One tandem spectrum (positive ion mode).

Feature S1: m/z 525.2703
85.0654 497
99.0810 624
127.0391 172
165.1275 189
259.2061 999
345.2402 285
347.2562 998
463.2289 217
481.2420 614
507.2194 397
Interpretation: Ion formula probably C27H41O10+. (p = 0.79). tR 5.6 min.
Assigned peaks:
85.0654 C5H9O+
99.0810 C6H11O+
127.0391 C6H7O3+
165.1275 C11H17O+
259.2061 C18H27O+

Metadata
Species: Liatris spicata
Instrument: Orbitrap Fusion
Study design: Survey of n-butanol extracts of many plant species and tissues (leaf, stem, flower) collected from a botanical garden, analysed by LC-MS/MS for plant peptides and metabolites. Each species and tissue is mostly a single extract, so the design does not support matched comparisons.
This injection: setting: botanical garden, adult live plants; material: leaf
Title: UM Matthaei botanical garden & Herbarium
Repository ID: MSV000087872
